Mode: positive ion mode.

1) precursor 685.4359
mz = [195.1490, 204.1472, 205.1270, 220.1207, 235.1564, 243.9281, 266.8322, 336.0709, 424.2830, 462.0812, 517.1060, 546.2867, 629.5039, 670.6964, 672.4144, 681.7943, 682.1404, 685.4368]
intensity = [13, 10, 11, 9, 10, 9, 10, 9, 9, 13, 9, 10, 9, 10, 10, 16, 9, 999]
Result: Ion formula C42H63NaO4P+; adduct and structure open. Another ion of the same compound would help confirm this. Retention time: 10.0 min.

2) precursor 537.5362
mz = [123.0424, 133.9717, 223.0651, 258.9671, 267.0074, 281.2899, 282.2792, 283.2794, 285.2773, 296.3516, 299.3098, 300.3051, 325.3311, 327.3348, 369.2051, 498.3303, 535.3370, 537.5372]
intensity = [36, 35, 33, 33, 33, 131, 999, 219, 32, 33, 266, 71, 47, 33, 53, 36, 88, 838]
assignment = ["", "", "", "", "", "", "C18H36NO+", "", "", "", "", "", "", "", "", "", "", "C34H69N2O2+ (precursor)"]
Result: Tentatively N-[2-(hexadecanoylamino)ethyl]hexadecanamide, CCCCCCCCCCCCCCCC(=O)NCCNC(=O)CCCCCCCCCCCCCCC or a related isomer (C34H68N2O2, [M+H]+). Likely class: Fatty Acyls. A better scan would help confirm this. Retention time: 10.3 min.
Possible structures for C34H68N2O2 [M+H]+ (probability): 0.59 N-[2-(hexadecanoylamino)ethyl]hexadecanamide, CCCCCCCCCCCCCCCC(=O)NCCNC(=O)CCCCCCCCCCCCCCC | 0.41 none of these

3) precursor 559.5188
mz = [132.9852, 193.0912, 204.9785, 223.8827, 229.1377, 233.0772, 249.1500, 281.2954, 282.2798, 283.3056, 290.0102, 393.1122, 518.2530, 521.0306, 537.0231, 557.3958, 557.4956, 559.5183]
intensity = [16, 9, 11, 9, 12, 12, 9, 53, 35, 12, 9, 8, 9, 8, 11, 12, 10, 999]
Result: Tentative composition C34H68N2NaO2+. Another ion of the same compound would help confirm this. Retention time: 10.3 min.

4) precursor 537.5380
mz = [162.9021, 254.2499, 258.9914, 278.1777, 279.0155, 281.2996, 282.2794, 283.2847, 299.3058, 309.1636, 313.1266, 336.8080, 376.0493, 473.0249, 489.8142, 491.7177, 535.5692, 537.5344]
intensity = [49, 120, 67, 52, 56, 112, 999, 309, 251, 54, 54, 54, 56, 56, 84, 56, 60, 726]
assignment = ["", "", "", "", "", "", "C18H36NO+", "", "C18H39N2O+", "", "", "", "", "", "", "", "", "C34H69N2O2+ (precursor)"]
Result: Likely formula C34H68N2O2 ([M+H]+, ion C34H69N2O2+). A better scan would help confirm this. Retention time: 10.3 min.
Possible structures for C34H68N2O2 [M+H]+ (probability): 0.17 N-[2-(hexadecanoylamino)ethyl]hexadecanamide, CCCCCCCCCCCCCCCC(=O)NCCNC(=O)CCCCCCCCCCCCCCC | 0.06 2-hexyl-N-[2-(2-hexyldecanoylamino)ethyl]decanamide, CCCCCCCCC(CCCCCC)C(=O)NCCNC(=O)C(CCCCCC)CCCCCCCC | 0.77 none of these

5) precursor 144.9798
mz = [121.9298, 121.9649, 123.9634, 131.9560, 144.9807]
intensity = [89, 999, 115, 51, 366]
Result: Likely inorganic or metal-containing ion. Retention time: 9.3 min.

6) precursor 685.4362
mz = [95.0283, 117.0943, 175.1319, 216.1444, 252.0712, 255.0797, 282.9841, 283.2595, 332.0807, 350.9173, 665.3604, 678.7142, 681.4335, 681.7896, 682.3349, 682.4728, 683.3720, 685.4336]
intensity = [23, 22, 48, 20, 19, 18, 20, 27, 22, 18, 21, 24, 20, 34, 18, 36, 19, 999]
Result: Ion formula C42H63NaO4P+; adduct and structure open. Another ion of the same compound would help confirm this. Retention time: 10.0 min.

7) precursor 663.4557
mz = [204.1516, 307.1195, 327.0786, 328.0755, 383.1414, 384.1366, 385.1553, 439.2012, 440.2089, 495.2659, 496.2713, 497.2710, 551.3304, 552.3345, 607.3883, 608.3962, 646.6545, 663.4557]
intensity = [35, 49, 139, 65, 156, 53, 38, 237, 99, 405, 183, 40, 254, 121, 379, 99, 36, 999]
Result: Likely Tris(2,4-di-tert-butylphenyl)phosphate, CC(C)(C)c1ccc(OP(=O)(Oc2ccc(C(C)(C)C)cc2C(C)(C)C)Oc2ccc(C(C)(C)C)cc2C(C)(C)C)c(C(C)(C)C)c1 (C42H63O4P, [M+H]+). Retention time: 10.0 min.

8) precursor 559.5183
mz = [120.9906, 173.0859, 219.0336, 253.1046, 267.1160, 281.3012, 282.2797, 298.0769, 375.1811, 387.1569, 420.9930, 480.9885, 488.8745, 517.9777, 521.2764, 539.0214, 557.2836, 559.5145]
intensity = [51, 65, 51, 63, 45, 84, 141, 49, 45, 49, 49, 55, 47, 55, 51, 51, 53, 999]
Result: Tentative composition C34H68N2NaO2+. Another ion of the same compound would help confirm this. Retention time: 10.3 min.

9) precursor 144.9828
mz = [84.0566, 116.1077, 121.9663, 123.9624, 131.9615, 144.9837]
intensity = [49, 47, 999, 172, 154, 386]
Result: Tentative composition C5H2N2NaS+. A better scan would help confirm this. Much of the strong signal is not assigned to this ion. Retention time: 9.4 min.

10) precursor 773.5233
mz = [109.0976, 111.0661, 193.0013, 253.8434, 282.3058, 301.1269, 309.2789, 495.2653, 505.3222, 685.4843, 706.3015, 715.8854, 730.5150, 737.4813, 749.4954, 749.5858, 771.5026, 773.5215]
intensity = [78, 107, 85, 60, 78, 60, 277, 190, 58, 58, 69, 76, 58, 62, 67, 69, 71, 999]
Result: Low-mass fragments fit 111.0661 C4H7N4+. Retention time: 10.1 min.

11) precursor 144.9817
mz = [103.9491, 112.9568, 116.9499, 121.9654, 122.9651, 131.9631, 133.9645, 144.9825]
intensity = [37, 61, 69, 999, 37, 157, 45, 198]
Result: Likely inorganic or metal-containing ion. Retention time: 9.5 min.

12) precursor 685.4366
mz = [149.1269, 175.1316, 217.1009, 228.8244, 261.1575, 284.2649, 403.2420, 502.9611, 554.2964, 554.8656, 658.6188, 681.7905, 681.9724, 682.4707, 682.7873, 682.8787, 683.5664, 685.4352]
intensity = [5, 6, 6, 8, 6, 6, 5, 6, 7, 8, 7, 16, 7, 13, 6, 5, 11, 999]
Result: Ion formula C42H63NaO4P+; adduct and structure open. Another ion of the same compound would help confirm this. Retention time: 10.0 min.

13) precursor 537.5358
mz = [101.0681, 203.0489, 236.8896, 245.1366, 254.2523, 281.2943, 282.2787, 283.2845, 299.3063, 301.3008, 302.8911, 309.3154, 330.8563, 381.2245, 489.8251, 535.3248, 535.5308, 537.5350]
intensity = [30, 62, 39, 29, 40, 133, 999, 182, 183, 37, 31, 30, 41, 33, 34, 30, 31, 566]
assignment = ["", "", "", "", "", "C18H37N2+", "C18H36NO+", "", "C18H39N2O+", "", "", "", "", "", "", "", "", ""]
Result: Tentatively N-[2-(hexadecanoylamino)ethyl]hexadecanamide, CCCCCCCCCCCCCCCC(=O)NCCNC(=O)CCCCCCCCCCCCCCC or a related isomer (C34H68N2O2, [M+H]+). Likely class: Fatty Acyls. Retention time: 10.3 min.
Possible structures for C34H68N2O2 [M+H]+ (probability): 0.67 N-[2-(hexadecanoylamino)ethyl]hexadecanamide, CCCCCCCCCCCCCCCC(=O)NCCNC(=O)CCCCCCCCCCCCCCC | 0.33 none of these

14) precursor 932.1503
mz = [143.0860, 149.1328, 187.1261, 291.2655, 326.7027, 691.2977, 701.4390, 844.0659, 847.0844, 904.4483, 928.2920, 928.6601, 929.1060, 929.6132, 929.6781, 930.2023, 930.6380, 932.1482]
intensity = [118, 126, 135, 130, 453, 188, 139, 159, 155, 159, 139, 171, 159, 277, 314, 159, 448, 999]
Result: Low-mass fragments fit 149.1328 C11H17+, 143.0860 C11H11+. Retention time: 9.1 min.

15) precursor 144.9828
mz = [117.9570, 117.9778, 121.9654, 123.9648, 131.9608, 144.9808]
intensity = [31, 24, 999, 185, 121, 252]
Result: Likely inorganic or metal-containing ion. Retention time: 10.3 min.

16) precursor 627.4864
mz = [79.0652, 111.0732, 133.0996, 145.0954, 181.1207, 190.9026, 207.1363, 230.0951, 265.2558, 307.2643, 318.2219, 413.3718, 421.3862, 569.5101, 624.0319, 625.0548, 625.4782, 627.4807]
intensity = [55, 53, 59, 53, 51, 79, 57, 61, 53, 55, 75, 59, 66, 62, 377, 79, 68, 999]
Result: Not annotated. Retention time: 9.0 min.

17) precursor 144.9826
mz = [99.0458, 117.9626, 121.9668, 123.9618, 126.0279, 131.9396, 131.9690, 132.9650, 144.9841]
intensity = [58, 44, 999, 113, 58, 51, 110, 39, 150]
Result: Likely inorganic or metal-containing ion. Retention time: 9.4 min.
